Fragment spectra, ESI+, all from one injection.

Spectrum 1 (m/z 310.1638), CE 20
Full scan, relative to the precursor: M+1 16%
# Large (> 15 %)
251.0941 [C13H15O5+ loss of C3H9N] / 251.0845 / 119.0495 [C8H7O+ loss of C8H17NO4] / 175.0406 / 207.0652 [C11H11O4+ loss of C5H13NO] / 252.0936 / 147.0434
# Small (≤ 15 %)
179.0778 / 132.0210 / 176.0448 / 252.0693 / 208.0712 / 235.0630
-> Tentative composition C16H24NO5+. Elutes at 0.3 min.

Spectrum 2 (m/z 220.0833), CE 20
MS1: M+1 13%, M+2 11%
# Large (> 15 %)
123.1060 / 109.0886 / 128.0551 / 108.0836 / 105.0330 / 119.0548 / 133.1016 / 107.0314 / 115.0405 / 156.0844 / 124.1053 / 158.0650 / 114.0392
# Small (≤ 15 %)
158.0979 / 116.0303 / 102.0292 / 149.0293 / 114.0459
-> Tentative composition C9H18NOS2+. This scan alone may not settle the call. Much of the strong signal is not assigned to this ion. Elutes at 0.4 min.

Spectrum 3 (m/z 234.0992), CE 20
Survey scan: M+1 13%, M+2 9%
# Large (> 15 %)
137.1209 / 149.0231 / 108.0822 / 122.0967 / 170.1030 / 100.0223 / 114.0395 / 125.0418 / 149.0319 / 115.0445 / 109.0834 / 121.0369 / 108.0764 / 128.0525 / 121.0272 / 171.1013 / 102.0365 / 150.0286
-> Tentative composition C10H20NOS2+. This scan alone may not settle the call. Elutes at 0.5 min.

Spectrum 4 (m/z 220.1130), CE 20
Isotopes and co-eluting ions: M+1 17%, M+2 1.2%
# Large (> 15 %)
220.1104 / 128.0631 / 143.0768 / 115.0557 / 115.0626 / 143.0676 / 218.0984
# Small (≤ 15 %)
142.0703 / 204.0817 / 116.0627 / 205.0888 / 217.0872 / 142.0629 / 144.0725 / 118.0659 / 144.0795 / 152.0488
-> Low-mass fragments fit 115.0557 C9H7+. Elutes at 1.2 min.

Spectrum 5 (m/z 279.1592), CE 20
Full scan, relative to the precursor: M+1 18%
# Large (> 15 %)
149.0241 [C8H5O3+ loss of C8H18O]
# Small (≤ 15 %)
150.0280 / 121.0292 [C7H5O2+ loss of C9H18O2] / 150.0223
-> Ion C16H23O4+, likely [M+H]+ of C16H22O4; structure open. Class: Benzene and substituted derivatives. Elutes at 1.3 min.
Possible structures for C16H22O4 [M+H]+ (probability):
Dibutyl phthalate, CCCCOC(=O)c1ccccc1C(=O)OCCCC (30%)
Diisobutyl phthalate, CC(C)COC(=O)c1ccccc1C(=O)OCC(C)C (11%)
Octyl hydrogen phthalate, CCCCCCCCOC(=O)c1ccccc1C(=O)O (4%)
something else (55%)

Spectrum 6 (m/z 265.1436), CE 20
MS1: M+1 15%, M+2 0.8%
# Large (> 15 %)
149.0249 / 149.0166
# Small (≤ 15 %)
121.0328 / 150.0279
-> Candidate ion formulas, none certain: C15H21O4+ (35% of fragment height). Elutes at 1.3 min.

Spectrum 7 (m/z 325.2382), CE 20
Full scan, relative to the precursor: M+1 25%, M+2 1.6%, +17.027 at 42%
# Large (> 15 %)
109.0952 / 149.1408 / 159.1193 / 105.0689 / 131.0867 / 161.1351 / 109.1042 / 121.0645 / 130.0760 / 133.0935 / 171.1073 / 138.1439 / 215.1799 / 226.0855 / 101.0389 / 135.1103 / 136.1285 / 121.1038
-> Tentative composition C19H33O4+. This scan alone may not settle the call. Much of the strong signal is not assigned to this ion. Elutes at 1.5 min.

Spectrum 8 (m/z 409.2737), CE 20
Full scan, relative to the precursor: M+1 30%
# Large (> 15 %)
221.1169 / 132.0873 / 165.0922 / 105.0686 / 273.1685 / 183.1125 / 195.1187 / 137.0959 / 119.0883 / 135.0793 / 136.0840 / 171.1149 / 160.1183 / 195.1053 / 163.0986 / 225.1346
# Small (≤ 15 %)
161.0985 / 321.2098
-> Tentative composition C27H37O3+. Elutes at 1.5 min.

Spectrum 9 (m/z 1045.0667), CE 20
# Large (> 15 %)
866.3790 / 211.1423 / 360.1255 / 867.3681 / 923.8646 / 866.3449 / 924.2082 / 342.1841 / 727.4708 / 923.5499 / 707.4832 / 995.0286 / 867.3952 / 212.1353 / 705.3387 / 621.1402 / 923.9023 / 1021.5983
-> Likely multiply charged ion. Another ion of the same compound would help confirm this. The spectrum may be mixed. Elutes at 1.8 min.

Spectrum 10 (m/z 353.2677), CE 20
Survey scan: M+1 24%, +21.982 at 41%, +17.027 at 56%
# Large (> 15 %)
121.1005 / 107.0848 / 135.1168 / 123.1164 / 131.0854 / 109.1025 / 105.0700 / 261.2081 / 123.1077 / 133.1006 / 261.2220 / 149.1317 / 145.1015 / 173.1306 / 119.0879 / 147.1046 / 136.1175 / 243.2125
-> Ion C21H37O4+, likely [M+H]+ of C21H36O4; structure open. Elutes at 2.0 min.

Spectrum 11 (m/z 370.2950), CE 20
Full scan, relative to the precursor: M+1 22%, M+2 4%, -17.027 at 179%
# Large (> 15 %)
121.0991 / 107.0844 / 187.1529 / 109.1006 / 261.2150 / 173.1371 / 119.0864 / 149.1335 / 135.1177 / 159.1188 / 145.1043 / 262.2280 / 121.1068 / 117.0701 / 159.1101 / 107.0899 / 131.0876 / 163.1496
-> Composition C21H40NO4+; not identified further. Much of the strong signal is not assigned to this ion. Elutes at 2.0 min.

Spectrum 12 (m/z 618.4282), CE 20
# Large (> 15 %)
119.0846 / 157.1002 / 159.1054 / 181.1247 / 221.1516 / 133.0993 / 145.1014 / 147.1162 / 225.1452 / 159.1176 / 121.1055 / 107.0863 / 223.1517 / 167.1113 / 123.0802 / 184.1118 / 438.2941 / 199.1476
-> Low-mass fragments fit 159.1176 C12H15+, 145.1014 C11H13+, 107.0863 C8H11+. Elutes at 2.0 min.

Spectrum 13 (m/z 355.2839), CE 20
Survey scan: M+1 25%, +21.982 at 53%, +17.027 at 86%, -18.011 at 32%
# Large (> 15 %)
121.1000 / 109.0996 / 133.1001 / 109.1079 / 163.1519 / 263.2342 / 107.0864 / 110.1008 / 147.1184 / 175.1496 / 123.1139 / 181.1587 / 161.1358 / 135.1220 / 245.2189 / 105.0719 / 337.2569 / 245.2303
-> Composition C21H39O4+; not identified further. Much of the strong signal is not assigned to this ion. Elutes at 2.3 min.

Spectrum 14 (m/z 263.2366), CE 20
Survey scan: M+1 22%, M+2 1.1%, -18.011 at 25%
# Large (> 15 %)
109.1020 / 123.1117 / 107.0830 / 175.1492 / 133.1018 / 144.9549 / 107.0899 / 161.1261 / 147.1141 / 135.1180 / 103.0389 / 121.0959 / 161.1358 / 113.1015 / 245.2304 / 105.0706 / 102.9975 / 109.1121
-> Composition C18H31O+; not identified further. Much of the strong signal is not assigned to this ion. Elutes at 2.3 min.

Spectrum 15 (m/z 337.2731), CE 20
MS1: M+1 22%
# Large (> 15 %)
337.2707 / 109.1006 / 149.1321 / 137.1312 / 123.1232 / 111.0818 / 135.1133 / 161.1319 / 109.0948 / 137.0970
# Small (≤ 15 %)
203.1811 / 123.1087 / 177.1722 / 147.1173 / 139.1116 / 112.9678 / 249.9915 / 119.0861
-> Low-mass fragments fit 147.1173 C11H15+, 119.0861 C9H11+, 111.0818 C7H11O+. Elutes at 2.3 min.

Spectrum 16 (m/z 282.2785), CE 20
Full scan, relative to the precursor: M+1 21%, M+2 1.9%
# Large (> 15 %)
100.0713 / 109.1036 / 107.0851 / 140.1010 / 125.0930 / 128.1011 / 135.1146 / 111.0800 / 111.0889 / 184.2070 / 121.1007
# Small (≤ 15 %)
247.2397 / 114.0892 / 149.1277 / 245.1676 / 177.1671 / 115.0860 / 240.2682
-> Tentative composition C18H36NO+. Much of the strong signal is not assigned to this ion. Elutes at 2.5 min.

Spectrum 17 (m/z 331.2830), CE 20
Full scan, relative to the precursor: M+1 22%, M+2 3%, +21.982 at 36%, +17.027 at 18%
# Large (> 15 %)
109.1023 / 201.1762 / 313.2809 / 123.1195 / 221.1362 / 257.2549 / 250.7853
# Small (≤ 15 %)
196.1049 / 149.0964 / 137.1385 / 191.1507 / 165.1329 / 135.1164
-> Composition C19H39O4+; not identified further. Much of the strong signal is not assigned to this ion. Elutes at 2.5 min.

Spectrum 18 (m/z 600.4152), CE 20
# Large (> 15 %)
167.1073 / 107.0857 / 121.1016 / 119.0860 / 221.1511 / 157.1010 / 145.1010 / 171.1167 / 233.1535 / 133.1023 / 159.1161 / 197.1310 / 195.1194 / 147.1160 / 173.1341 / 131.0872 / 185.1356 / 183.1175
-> Low-mass fragments fit 173.1341 C13H17+, 133.1023 C10H13+, 131.0872 C10H11+, 119.0860 C9H11+, 107.0857 C8H11+. Elutes at 2.5 min.

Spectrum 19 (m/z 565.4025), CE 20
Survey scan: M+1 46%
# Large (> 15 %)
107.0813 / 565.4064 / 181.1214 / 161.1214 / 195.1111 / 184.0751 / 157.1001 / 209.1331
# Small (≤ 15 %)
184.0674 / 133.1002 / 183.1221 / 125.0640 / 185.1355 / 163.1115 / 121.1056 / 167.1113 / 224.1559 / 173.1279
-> Tentative composition C40H53O2+. Another ion of the same compound would help confirm this. Much of the strong signal is not assigned to this ion. Elutes at 2.6 min.

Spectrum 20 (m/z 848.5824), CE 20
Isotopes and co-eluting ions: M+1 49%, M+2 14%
# Large (> 15 %)
184.0741 [C5H15NO4P+] / 848.5707
# Small (≤ 15 %)
185.0782 / 185.0588 [C5H14O5P+]
-> Ion C48H83NO9P+, likely [M+H]+ of C48H82NO9P; structure open. Class: Glycerophospholipids. Elutes at 2.9 min.

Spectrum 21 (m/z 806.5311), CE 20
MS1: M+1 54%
# Large (> 15 %)
665.5081 [C43H70O3P+ loss of C2H7NO6] / 387.2866 / 666.5111 / 806.5254 / 331.2615
# Small (≤ 15 %)
388.2849 [C24H38NO3+] / 332.2692 / 217.1551 / 667.5167 / 175.1479 [C13H19+] / 666.4164 [C36H61NO8P+ loss of C9H16O] / 666.7772 / 369.2511 / 666.6842 / 665.2289 / 306.2631 [C16H36NO4+]
-> Probably PE 40:7;O, C45H76NO9P, as [M+H]+. This scan alone may not settle the call. Elutes at 2.9 min.

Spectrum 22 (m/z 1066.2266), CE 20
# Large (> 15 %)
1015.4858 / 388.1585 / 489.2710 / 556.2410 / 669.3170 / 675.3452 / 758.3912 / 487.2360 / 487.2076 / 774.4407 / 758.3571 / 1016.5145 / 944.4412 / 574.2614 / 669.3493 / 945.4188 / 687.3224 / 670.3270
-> Likely multiply charged ion. Another ion of the same compound would help confirm this. The spectrum may be mixed. Elutes at 3.0 min.

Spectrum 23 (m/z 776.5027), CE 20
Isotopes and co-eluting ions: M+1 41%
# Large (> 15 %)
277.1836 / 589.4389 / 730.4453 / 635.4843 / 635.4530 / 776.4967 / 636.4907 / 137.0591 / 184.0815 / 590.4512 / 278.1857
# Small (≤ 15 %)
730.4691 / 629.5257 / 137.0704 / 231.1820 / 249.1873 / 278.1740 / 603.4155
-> Neutral losses: C2H6O to 730.4691, C2H8NO4P to 635.4843. Elutes at 3.0 min.

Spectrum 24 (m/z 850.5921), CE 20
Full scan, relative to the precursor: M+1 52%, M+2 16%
# Large (> 15 %)
184.0746 [C5H15NO4P+] / 850.5958 [C48H85NO9P+ precursor]
# Small (≤ 15 %)
185.0771
-> Ion C48H85NO9P+, likely [M+H]+ of C48H84NO9P; structure open. Class: Glycerophospholipids. Elutes at 3.0 min.

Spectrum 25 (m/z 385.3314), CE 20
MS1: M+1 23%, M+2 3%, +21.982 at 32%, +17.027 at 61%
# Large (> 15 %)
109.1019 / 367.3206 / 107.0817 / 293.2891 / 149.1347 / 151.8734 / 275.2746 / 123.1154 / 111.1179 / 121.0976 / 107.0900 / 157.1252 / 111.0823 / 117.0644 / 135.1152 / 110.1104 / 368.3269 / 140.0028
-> Probably MG 20:1, C23H44O4, as [M+H]+. Much of the strong signal is not assigned to this ion. Elutes at 3.0 min.

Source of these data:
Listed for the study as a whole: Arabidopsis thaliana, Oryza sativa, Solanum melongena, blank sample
Acquired on: Waters XEVO-G2QTOF
Title: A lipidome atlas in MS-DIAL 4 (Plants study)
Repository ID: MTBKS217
